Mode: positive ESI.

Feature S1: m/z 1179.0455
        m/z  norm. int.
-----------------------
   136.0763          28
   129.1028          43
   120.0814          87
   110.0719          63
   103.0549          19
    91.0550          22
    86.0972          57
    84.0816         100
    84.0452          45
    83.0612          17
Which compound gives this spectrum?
Low-mass fragments fit 136.0763 C8H10NO+, 129.1028 C6H13N2O+, 120.0814 C8H10N+, 110.0719 C5H8N3+, 91.0550 C7H7+, 86.0972 C5H12N+, 84.0816 C5H10N+, 84.0452 C4H6NO+. Observed at 2.5 min.

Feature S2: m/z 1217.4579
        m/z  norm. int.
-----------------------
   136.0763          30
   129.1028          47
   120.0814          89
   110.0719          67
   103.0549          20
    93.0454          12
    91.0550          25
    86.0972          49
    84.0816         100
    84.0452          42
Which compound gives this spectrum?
Low-mass fragments fit 136.0763 C8H10NO+, 129.1028 C6H13N2O+, 120.0814 C8H10N+, 110.0719 C5H8N3+, 91.0550 C7H7+, 86.0972 C5H12N+, 84.0816 C5H10N+, 84.0452 C4H6NO+. Observed at 2.5 min.

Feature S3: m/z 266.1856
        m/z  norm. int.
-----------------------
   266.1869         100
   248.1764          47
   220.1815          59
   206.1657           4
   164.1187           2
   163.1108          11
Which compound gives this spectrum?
Precursor loses H2O to 248.1764, CH2O2 to 220.1815. C14H24N3O2+; most likely C14H23N3O2 as [M+H]+. No structure assigned. Confidence 0.87. Observed at 2.5 min.

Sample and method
Organism: Mus musculus
Acquired on: Q Exactive Plus
Sample: material: plasma; method: C8 reverse phase, positive polarity, ddMS2, Q Exactive Plus; health: influenza; latitude and longitude as deposited: 35.19 N, 97.44 W; treatment: influenza A virus infection; extract: methanol-water then dichloromethane-methanol
Data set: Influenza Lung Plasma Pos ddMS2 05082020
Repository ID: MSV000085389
